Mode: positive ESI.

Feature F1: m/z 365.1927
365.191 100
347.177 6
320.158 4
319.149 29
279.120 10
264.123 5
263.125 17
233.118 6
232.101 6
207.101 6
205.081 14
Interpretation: Ion formula probably C18H30NaO6+. Eluted at 3.2 min.
Annotated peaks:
  365.191 C18H30NaO6+ precursor
  320.158 C16H25NaO5+•
  319.149 C16H24NaO5+ loss of C2H6O
  279.120 C13H20NaO5+ loss of C5H10O
  263.125 C13H20NaO4+ loss of C5H10O2
  207.101 C12H15O3+ loss of C6H15NaO3

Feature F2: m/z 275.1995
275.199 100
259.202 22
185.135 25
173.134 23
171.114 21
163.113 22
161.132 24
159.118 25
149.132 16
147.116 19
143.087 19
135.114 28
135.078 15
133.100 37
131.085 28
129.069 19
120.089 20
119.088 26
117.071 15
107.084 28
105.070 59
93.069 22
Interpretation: Low-mass fragments fit 161.132 C12H17+, 149.132 C11H17+, 147.116 C11H15+, 131.085 C10H11+, 129.069 C10H9+, 105.070 C8H9+. Eluted at 4.6 min.

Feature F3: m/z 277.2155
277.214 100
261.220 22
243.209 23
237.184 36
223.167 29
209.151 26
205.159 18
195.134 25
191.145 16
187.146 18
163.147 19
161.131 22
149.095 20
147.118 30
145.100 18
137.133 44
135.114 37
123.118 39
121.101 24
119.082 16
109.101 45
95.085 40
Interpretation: Composition C18H29O2+; not identified further. Eluted at 7.3 min.

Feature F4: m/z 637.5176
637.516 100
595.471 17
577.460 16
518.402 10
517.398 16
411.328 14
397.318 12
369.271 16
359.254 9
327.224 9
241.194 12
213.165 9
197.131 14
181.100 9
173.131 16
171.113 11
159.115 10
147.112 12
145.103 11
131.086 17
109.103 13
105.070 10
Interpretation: Ion formula probably C42H69O4+. Eluted at 7.3 min.

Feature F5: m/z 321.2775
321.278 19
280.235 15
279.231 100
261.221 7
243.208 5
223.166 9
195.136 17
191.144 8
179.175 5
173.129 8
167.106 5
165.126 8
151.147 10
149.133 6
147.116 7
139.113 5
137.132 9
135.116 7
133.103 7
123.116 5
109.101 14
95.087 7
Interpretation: Tentatively the lipid FA 18:3 ester of isopropanol (C21H36O2, [M+H]+). Eluted at 7.7 min.
Annotated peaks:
  321.278 C21H37O2+ precursor
  279.231 C18H31O2+ loss of C3H6
  261.221 C18H29O+ loss of C3H8O
  195.136 C12H19O2+ loss of C9H18
  167.106 C10H15O2+ loss of C11H22
  165.126 C11H17O+ loss of C10H20O
  147.116 C11H15+ loss of C10H22O2
  137.132 C10H17+ loss of C11H20O2
  135.116 C10H15+ loss of C11H22O2
  123.116 C9H15+ loss of C12H22O2
  109.101 C8H13+

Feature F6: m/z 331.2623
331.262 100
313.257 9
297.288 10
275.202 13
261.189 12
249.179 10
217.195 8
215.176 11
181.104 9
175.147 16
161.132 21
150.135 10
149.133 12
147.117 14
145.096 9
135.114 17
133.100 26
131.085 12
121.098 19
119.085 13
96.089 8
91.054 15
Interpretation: Low-mass fragments fit 161.132 C12H17+, 149.133 C11H17+, 147.117 C11H15+, 133.100 C10H13+, 131.085 C10H11+, 119.085 C9H11+, 91.054 C7H7+. Eluted at 7.9 min.

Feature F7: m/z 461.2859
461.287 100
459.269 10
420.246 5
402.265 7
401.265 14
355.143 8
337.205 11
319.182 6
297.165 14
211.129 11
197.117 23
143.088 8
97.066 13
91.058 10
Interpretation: Ion formula probably C25H42NaO6+. Eluted at 7.9 min.

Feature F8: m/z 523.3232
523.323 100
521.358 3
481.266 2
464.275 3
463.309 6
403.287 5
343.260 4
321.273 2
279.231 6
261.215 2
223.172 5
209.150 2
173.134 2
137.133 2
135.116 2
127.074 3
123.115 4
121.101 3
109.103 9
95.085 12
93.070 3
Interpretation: Losses from the precursor: C6H12O6 to 343.260. Low-mass fragments fit 137.133 C10H17+, 135.116 C10H15+, 121.101 C9H13+, 95.085 C7H11+, 93.070 C7H9+. Eluted at 7.9 min.

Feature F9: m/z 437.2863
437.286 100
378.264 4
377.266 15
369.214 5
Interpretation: Ion formula probably C23H42NaO6+. Eluted at 8.2 min.
Annotated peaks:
  437.286 C23H42NaO6+ precursor
  377.266 C21H38NaO4+ loss of C2H4O2

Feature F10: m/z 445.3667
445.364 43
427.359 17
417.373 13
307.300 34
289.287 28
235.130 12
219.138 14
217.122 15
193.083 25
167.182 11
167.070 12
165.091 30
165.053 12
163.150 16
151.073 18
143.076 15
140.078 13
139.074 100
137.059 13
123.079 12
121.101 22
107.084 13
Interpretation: Ion formula probably C29H49O3+. Eluted at 10.0 min.
Annotated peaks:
  445.364 C29H49O3+ precursor
  417.373 C28H49O2+ loss of CO
  307.300 C21H39O+ loss of C8H10O2
  289.287 C21H37+ loss of C8H12O3
  219.138 C14H19O2+
  217.122 C14H17O2+
  167.070 C9H11O3+
  165.091 C10H13O2+
  165.053 C9H9O3+
  139.074 C8H11O2+
  137.059 C8H9O2+
  121.101 C9H13+
  107.084 C8H11+

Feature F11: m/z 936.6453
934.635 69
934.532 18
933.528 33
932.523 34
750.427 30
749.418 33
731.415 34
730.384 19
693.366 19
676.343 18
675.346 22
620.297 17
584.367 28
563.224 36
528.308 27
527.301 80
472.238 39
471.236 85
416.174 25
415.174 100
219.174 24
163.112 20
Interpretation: Ion formula probably C56H88NO10+. What was isolated is the M+2 isotope of that ion. Eluted at 10.1 min.

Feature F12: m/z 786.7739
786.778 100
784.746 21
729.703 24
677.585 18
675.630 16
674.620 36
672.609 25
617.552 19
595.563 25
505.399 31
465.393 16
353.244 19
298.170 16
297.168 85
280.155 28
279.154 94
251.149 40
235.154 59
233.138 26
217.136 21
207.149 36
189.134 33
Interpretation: No confident match or formula. Eluted at 11.4 min.

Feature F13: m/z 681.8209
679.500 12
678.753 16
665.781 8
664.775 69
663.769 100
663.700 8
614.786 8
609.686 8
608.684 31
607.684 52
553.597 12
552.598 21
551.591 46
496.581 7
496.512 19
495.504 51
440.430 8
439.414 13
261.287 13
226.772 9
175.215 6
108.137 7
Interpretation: Likely inorganic or metal-containing ion. Eluted at 11.7 min.

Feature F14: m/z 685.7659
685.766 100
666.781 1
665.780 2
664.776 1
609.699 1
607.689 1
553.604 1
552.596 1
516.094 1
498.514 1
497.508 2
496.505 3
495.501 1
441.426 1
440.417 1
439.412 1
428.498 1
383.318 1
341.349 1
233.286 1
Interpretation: Likely inorganic or metal-containing ion. Eluted at 11.7 min.

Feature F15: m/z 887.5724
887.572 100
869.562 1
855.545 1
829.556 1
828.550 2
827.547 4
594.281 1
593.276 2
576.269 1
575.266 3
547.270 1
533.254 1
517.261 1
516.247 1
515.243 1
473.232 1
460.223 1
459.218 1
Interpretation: Losses from the precursor: H2O to 869.562, CH4O to 855.545, C2H4O2 to 827.547. Eluted at 12.3 min.

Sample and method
Organism or sample type: Alcyonacea (coral)
Acquired on: maXis 4G
Preparation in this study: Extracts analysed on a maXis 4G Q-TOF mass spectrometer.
Method: maXis 4G, LC-MS/MS
Material: coral extract
Study: SIO coral
Repository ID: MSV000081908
